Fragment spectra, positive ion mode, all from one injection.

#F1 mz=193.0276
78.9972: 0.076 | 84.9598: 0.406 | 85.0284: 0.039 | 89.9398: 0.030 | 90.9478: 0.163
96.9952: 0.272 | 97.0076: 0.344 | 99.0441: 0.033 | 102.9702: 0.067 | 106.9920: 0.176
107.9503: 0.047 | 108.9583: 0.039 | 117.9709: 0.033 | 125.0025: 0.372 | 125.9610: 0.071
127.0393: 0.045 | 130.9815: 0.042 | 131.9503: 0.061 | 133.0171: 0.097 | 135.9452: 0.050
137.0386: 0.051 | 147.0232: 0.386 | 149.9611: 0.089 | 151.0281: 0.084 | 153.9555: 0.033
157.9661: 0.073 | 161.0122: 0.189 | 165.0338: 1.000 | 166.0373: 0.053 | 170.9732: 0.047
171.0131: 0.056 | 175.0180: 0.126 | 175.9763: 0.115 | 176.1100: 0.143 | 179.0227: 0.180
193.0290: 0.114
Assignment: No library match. No confident formula. Eluted at 0.9 min.

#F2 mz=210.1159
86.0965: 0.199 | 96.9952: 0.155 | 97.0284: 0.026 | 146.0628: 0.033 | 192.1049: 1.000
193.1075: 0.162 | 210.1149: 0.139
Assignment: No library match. No confident formula. Small ions: 86.0965 C5H12N+. Possible markers: 86.0965 (leucine or isoleucine immonium). Eluted at 0.9 min.

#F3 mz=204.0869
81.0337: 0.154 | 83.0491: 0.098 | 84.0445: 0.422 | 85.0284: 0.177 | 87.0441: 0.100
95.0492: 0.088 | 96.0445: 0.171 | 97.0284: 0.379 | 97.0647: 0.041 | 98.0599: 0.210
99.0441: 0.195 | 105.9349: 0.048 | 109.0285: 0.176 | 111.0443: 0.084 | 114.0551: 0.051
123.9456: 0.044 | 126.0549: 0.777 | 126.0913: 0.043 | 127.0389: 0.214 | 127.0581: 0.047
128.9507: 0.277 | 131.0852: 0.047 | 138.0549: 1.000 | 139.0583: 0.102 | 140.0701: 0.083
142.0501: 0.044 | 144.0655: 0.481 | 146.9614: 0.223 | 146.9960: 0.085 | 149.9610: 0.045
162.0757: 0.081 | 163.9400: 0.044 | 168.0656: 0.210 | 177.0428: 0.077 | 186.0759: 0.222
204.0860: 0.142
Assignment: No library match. No confident formula. Small ions: 144.0655 C6H10NO3+, 127.0389 C6H7O3+, 114.0551 C5H8NO2+, 111.0443 C6H7O2+, 99.0441 C5H7O2+, 97.0284 C5H5O2+, 96.0445 C5H6NO+, 95.0492 C6H7O+, 87.0441 C4H7O2+, 85.0284 C4H5O2+, 84.0445 C4H6NO+, 83.0491 C5H7O+, 81.0337 C5H5O+. Possible markers: 84.0445 (glutamate or glutamine fragment). Eluted at 0.9 min.

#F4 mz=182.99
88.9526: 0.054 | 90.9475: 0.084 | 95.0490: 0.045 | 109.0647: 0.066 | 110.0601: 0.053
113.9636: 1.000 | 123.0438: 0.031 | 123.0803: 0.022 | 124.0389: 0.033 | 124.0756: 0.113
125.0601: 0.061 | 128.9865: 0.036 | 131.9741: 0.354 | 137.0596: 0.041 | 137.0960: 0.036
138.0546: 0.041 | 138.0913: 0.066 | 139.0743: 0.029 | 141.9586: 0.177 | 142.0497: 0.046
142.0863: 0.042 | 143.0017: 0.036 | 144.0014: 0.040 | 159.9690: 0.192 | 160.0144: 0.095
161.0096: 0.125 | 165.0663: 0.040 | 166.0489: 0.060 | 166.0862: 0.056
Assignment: Reads as inorganic or metal-containing ion. A better scan would help confirm this. Estimated probability 0.78. Eluted at 0.9 min.

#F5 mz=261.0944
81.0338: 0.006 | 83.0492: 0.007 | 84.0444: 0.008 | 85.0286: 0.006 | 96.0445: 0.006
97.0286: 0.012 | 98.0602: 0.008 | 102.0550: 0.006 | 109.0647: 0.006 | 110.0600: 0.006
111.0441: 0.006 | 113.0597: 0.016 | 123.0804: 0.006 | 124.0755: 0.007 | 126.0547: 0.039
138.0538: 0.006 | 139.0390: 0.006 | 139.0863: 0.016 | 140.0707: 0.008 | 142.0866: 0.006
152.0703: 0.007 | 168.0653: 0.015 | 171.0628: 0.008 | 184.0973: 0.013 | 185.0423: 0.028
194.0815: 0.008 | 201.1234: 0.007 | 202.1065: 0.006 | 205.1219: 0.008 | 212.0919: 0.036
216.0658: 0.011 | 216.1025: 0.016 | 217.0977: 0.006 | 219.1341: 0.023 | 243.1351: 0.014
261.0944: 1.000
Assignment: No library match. No confident formula. Small ions: 142.0866 C7H12NO2+, 140.0707 C7H10NO2+, 123.0804 C8H11O+, 111.0441 C6H7O2+, 110.0600 C6H8NO+, 102.0550 C4H8NO2+, 98.0602 C5H8NO+, 97.0286 C5H5O2+, 96.0445 C5H6NO+, 85.0286 C4H5O2+, 84.0444 C4H6NO+, 83.0492 C5H7O+, 81.0338 C5H5O+. Possible markers: 84.0444 (glutamate or glutamine fragment). Eluted at 0.9 min.

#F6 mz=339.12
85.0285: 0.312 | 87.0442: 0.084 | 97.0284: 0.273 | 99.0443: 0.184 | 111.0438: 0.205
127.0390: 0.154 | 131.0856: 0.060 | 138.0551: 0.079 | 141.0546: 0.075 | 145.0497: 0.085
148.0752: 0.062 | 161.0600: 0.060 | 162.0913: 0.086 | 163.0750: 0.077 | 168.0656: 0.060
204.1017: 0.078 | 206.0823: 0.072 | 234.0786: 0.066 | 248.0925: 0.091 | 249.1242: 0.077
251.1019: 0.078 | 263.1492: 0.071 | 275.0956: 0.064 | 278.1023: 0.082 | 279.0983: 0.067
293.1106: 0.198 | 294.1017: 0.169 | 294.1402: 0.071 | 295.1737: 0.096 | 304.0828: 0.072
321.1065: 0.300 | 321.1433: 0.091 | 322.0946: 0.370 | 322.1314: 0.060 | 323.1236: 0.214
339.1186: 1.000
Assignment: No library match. No confident formula. Small ions: 168.0656 C8H10NO3+, 141.0546 C7H9O3+, 138.0551 C7H8NO2+, 131.0856 C10H11+, 127.0390 C6H7O3+, 99.0443 C5H7O2+, 97.0284 C5H5O2+, 87.0442 C4H7O2+, 85.0285 C4H5O2+. Eluted at 0.9 min.

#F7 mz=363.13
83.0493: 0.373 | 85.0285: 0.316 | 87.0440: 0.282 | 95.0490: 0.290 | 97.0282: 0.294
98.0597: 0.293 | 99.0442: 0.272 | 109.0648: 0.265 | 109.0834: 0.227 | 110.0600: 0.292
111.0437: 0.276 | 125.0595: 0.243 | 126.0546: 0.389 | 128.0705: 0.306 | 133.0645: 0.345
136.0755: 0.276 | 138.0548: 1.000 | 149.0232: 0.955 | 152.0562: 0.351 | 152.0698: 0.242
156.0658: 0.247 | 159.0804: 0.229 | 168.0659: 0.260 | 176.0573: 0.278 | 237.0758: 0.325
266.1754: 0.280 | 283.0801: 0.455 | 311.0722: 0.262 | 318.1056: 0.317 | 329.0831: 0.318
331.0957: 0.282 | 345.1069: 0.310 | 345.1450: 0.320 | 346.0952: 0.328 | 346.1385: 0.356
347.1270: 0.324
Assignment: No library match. No confident formula. Small ions: 168.0659 C8H10NO3+, 156.0658 C7H10NO3+, 109.0648 C7H9O+, 99.0442 C5H7O2+, 87.0440 C4H7O2+, 85.0285 C4H5O2+, 83.0493 C5H7O+. Eluted at 0.9 min.

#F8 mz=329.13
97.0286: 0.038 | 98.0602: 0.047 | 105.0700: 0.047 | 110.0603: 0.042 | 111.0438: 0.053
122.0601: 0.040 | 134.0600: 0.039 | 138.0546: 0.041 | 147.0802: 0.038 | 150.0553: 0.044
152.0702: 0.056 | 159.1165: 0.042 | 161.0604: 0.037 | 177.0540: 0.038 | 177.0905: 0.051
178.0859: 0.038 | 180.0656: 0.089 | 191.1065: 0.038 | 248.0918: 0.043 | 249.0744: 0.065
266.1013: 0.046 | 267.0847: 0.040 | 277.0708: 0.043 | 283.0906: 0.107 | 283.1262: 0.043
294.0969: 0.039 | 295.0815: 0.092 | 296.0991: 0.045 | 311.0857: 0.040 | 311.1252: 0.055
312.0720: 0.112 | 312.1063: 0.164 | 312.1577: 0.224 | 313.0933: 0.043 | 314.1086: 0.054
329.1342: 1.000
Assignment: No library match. No confident formula. Small ions: 159.1165 C12H15+, 122.0601 C7H8NO+, 110.0603 C6H8NO+, 105.0700 C8H9+, 98.0602 C5H8NO+, 97.0286 C5H5O2+. Eluted at 0.9 min.

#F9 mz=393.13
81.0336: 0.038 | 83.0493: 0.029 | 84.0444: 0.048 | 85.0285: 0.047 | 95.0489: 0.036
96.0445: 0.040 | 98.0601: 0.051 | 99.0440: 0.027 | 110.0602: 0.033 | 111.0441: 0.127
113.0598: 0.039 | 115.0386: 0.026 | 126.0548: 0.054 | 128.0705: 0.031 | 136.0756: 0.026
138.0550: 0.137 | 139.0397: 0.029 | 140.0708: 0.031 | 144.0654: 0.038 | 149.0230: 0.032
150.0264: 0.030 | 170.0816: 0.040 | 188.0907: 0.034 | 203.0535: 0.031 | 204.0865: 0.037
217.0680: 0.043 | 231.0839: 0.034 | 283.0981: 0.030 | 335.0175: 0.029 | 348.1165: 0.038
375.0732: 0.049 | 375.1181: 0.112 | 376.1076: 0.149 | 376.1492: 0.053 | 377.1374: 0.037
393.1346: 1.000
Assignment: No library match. No confident formula. Small ions: 170.0816 C8H12NO3+, 144.0654 C6H10NO3+, 140.0708 C7H10NO2+, 139.0397 C7H7O3+, 138.0550 C7H8NO2+, 115.0386 C5H7O3+, 113.0598 C6H9O2+, 111.0441 C6H7O2+, 110.0602 C6H8NO+, 98.0601 C5H8NO+, 96.0445 C5H6NO+, 85.0285 C4H5O2+, 84.0444 C4H6NO+, 83.0493 C5H7O+, 81.0336 C5H5O+. Possible markers: 84.0444 (glutamate or glutamine fragment). Eluted at 0.9 min.

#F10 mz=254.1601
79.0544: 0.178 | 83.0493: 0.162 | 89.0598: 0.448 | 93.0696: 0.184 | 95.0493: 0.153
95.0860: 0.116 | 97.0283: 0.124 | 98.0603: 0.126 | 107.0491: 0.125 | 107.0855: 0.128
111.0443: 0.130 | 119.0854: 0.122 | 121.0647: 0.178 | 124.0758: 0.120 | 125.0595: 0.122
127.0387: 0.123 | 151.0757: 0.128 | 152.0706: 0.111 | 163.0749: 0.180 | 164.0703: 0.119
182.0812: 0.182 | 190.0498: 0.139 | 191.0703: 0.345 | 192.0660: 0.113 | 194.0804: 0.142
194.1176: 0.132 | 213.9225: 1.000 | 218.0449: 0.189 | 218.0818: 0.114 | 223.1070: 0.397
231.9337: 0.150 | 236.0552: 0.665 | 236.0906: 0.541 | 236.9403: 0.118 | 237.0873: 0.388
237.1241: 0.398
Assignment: Reads as inorganic or metal-containing ion. A better scan would help confirm this. Estimated probability 0.75. Eluted at 0.9 min.

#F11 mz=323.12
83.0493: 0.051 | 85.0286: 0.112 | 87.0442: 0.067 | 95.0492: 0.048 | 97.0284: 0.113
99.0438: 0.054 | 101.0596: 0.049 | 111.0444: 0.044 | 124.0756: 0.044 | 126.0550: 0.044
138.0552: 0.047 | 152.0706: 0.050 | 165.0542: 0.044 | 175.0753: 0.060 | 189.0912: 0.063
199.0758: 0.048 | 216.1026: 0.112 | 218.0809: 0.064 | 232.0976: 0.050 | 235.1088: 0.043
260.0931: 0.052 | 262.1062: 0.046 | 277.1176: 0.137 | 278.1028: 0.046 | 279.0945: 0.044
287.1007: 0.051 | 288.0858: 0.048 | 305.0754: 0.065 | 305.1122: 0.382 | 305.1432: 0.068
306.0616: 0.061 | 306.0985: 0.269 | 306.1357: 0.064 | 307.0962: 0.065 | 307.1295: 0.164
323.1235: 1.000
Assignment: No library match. No confident formula. Small ions: 152.0706 C8H10NO2+, 138.0552 C7H8NO2+, 126.0550 C6H8NO2+, 111.0444 C6H7O2+, 97.0284 C5H5O2+, 95.0492 C6H7O+, 87.0442 C4H7O2+, 85.0286 C4H5O2+, 83.0493 C5H7O+. Eluted at 0.9 min.

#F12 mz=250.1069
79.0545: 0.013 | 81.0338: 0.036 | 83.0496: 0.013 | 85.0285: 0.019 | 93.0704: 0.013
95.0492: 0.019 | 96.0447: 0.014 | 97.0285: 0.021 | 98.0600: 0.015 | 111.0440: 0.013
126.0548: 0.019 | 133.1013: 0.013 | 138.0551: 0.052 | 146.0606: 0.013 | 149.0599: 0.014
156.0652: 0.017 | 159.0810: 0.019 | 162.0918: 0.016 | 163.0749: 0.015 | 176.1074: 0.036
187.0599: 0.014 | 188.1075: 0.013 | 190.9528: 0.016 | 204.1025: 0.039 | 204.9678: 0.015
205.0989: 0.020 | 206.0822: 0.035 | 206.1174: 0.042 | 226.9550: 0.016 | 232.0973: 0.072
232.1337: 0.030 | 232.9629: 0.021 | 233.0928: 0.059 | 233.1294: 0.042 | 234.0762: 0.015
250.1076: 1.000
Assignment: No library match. No confident formula. Small ions: 138.0551 C7H8NO2+, 133.1013 C10H13+, 111.0440 C6H7O2+, 98.0600 C5H8NO+, 97.0285 C5H5O2+, 96.0447 C5H6NO+, 95.0492 C6H7O+, 93.0704 C7H9+, 85.0285 C4H5O2+, 83.0496 C5H7O+, 81.0338 C5H5O+, 79.0545 C6H7+. Eluted at 0.9 min.

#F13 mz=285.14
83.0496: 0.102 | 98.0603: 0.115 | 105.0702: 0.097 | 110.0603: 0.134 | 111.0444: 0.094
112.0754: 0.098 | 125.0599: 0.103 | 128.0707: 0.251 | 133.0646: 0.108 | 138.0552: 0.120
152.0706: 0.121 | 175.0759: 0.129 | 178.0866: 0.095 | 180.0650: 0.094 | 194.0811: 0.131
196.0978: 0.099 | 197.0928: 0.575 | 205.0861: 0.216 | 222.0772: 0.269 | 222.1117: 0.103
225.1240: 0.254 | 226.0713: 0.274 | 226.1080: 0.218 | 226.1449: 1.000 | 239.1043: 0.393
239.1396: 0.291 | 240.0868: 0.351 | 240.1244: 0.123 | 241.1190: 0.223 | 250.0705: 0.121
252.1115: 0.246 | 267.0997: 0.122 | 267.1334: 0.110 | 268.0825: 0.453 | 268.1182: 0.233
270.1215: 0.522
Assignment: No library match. No confident formula. Small ions: 138.0552 C7H8NO2+, 128.0707 C6H10NO2+, 110.0603 C6H8NO+, 105.0702 C8H9+, 98.0603 C5H8NO+, 83.0496 C5H7O+. Eluted at 0.9 min.

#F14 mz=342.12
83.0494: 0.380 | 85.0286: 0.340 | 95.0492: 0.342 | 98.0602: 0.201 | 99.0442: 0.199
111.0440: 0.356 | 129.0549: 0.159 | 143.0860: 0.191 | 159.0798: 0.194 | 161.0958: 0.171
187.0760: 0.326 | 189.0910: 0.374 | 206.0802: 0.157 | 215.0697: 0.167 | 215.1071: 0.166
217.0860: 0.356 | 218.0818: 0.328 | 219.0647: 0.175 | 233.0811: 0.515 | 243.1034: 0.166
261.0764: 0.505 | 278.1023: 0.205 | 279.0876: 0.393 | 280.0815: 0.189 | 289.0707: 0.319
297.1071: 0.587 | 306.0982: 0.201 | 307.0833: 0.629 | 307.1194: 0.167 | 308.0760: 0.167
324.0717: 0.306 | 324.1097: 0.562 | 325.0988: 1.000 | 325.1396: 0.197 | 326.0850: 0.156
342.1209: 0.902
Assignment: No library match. No confident formula. Small ions: 143.0860 C11H11+, 129.0549 C6H9O3+, 99.0442 C5H7O2+, 98.0602 C5H8NO+, 95.0492 C6H7O+, 85.0286 C4H5O2+, 83.0494 C5H7O+. Eluted at 0.9 min.

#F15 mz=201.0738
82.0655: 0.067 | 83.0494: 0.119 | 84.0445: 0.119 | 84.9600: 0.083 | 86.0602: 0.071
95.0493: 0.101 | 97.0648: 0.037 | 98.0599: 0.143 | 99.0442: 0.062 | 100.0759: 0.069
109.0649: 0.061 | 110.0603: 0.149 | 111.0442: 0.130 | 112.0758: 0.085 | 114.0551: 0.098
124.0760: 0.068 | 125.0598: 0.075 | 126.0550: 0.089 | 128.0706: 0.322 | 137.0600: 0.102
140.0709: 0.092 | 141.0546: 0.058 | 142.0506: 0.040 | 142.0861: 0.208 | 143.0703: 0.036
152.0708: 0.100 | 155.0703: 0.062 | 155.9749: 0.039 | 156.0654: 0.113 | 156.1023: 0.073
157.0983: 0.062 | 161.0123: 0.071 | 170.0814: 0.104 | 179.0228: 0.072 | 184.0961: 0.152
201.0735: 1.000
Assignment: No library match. No confident formula. Small ions: 155.0703 C8H11O3+, 143.0703 C7H11O3+, 142.0506 C6H8NO3+, 128.0706 C6H10NO2+, 126.0550 C6H8NO2+, 124.0760 C7H10NO+, 110.0603 C6H8NO+, 109.0649 C7H9O+, 97.0648 C6H9O+, 84.0445 C4H6NO+, 82.0655 C5H8N+. Possible markers: 84.0445 (glutamate or glutamine fragment). Eluted at 0.9 min.

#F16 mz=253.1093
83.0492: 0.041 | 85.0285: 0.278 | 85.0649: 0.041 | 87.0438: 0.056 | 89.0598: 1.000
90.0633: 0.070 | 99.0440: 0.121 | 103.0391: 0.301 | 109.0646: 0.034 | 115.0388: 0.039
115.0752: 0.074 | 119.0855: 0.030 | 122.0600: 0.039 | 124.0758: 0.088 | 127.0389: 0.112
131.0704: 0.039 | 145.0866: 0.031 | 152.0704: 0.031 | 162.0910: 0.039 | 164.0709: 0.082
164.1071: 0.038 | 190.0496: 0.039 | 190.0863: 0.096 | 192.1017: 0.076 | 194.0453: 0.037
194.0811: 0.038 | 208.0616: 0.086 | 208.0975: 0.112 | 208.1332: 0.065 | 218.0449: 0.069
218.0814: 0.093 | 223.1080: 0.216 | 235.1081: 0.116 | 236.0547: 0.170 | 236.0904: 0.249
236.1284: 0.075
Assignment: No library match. No confident formula. Small ions: 124.0758 C7H10NO+, 103.0391 C4H7O3+, 89.0598 C4H9O2+, 87.0438 C4H7O2+. Possible markers: 89.0598 (polyethylene glycol unit). Eluted at 1.0 min.

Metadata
Source given for the study: environmental samples
Acquired on: Q Exactive
Preparation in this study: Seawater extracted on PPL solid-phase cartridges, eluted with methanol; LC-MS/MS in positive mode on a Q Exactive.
Material: seawater dissolved organic matter
Method: positive mode
Extract: PPL solid-phase extraction
Title: Marine DOM Hawaii K-Bay Survey
Keywords: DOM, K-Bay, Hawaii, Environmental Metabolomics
